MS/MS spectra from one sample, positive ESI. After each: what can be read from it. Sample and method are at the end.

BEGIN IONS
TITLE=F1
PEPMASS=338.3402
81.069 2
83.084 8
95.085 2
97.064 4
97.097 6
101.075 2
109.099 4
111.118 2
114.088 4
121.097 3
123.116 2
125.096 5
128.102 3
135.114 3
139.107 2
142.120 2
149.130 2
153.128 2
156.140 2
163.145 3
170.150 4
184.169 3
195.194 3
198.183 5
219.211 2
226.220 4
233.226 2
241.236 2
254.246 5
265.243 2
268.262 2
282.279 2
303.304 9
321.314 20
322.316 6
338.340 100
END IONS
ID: Probably FA 22:1 amide, C22H43NO, as [M+H]+. A better scan would help confirm this. Estimated probability 0.82. Eluted at 682 s.
Peak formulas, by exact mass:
  81.069: C6H9+
  95.085: C7H11+
  97.064: C6H9O+
  111.118: C8H15+
  123.116: C9H15+
  125.096: C8H13O+
  153.128: C10H17O+
  184.169: C11H22NO+
  198.183: C12H24NO+
  254.246: C16H32NO+ loss of C6H12
  268.262: C17H34NO+ loss of C5H10
  282.279: C18H36NO+ loss of C4H8
  303.304: C22H39+ loss of H2O + NH3
  321.314: C22H41O+ loss of NH3
  338.340: precursor

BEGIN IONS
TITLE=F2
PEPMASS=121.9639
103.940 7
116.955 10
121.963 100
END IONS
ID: Likely inorganic or metal-containing ion. A better scan would help confirm this. Estimated probability 0.70. Eluted at 683 s.

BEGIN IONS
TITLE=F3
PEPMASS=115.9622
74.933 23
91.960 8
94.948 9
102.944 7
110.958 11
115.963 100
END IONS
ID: Likely inorganic or metal-containing ion. A better scan would help confirm this. Estimated probability 0.71. Eluted at 694 s.

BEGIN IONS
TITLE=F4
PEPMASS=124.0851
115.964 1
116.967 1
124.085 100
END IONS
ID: Tentative composition C4H11N3Na+. A better scan would help confirm this. Eluted at 716 s.

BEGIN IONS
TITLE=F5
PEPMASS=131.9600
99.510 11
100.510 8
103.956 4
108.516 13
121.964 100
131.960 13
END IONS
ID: Likely inorganic or metal-containing ion. Estimated probability 0.80. Eluted at 754 s.

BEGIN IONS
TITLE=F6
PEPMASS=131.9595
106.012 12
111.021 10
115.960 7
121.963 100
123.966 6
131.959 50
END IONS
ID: Likely inorganic or metal-containing ion. A better scan would help confirm this. Estimated probability 0.66. Eluted at 758 s.

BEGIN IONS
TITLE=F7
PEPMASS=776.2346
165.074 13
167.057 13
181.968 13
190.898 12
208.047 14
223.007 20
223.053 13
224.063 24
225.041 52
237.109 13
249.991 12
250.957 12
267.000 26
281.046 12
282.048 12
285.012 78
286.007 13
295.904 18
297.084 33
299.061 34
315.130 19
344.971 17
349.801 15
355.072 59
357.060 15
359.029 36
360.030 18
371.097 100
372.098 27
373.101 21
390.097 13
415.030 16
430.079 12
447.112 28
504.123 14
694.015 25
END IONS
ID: Likely siloxane background ion. A better scan would help confirm this. Estimated probability 0.93. Eluted at 765 s.

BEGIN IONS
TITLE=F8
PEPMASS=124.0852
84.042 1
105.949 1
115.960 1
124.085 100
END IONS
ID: The ion is C4H11N3Na+. A better scan would help confirm this. Eluted at 778 s.

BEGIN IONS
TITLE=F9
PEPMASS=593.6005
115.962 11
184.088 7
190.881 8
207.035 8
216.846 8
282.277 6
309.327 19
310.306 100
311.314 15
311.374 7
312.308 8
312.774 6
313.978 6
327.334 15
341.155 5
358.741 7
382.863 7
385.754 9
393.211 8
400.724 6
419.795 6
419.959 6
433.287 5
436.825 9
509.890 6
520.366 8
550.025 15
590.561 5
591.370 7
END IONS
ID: Tentative composition C38H77N2O2+. Much of the strong signal is not assigned to this ion. Eluted at 778 s.

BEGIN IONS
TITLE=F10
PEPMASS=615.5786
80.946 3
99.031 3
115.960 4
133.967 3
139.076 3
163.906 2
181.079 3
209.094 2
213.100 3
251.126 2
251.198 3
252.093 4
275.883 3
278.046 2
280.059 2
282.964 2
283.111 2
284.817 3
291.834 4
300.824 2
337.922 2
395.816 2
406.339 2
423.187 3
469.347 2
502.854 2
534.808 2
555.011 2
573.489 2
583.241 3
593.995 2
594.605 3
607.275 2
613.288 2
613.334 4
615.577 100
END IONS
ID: Tentative composition C38H76N2NaO2+. This ion alone may not settle the call. Eluted at 781 s.

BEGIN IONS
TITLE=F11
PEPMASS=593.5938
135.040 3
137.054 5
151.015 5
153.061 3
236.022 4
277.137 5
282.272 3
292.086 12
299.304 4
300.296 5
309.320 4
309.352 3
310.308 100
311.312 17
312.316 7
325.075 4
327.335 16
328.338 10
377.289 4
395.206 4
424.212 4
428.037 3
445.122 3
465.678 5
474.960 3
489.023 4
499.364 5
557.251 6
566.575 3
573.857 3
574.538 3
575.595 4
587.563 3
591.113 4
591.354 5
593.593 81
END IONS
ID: Tentative composition C38H77N2O2+. Estimated probability 0.56. Eluted at 782 s.
Peak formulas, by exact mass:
  310.308: C20H40NO+
  327.335: C20H43N2O+
  593.593: precursor
Chance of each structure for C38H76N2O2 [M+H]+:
  44% CCCCCCCCCCCCCCCCCC(=O)NCCNC(=O)CCCCCCCCCCCCCCCCC
  56% other

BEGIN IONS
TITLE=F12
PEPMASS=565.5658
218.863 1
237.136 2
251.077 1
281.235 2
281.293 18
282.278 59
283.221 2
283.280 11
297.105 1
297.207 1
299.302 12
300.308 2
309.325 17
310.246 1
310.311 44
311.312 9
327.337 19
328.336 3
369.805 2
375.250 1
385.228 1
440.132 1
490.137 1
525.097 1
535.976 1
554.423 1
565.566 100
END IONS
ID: Likely N-[2-(hexadecanoylamino)ethyl]octadecanamide, CCCCCCCCCCCCCCCCCC(=O)NCCNC(=O)CCCCCCCCCCCCCCC or a close isomer (C36H72N2O2, [M+H]+). Estimated probability 0.72. Eluted at 786 s.
Peak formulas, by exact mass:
  281.293: C18H37N2+
  282.278: C18H36NO+
  299.302: C18H39N2O+
  309.325: C20H41N2+
  310.311: C20H40NO+
  327.337: C20H43N2O+
  565.566: precursor
Chance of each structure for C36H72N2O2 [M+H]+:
  72% N-[2-(hexadecanoylamino)ethyl]octadecanamide, CCCCCCCCCCCCCCCCCC(=O)NCCNC(=O)CCCCCCCCCCCCCCC
  28% other

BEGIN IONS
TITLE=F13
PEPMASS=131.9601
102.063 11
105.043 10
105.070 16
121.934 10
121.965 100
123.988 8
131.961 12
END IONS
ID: Likely inorganic or metal-containing ion. A better scan would help confirm this. Estimated probability 0.53. Eluted at 789 s.

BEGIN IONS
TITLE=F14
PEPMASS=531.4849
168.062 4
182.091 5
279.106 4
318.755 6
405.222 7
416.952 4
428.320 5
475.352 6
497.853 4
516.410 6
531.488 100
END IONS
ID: The ion is C32H64N2NaO2+. This ion alone may not settle the call. Eluted at 799 s.

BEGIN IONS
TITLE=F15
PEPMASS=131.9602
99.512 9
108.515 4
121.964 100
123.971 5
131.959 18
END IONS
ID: Likely inorganic or metal-containing ion. A better scan would help confirm this. Estimated probability 0.68. Eluted at 799 s.

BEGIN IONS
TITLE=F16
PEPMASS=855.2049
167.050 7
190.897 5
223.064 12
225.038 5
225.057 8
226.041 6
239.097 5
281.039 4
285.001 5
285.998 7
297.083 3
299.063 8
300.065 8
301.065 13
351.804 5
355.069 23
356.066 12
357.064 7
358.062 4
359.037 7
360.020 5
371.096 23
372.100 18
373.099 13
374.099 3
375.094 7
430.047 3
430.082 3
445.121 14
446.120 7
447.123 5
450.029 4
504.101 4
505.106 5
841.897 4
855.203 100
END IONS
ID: Tentative composition C42H40NaO18+. A better scan would help confirm this. Estimated probability 0.76. Eluted at 802 s.
Peak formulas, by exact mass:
  297.083: C10H17O10+
  375.094: C15H19O11+
  855.203: precursor

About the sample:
Species: Citrus sinensis
Acquired on: maXis 4G
Run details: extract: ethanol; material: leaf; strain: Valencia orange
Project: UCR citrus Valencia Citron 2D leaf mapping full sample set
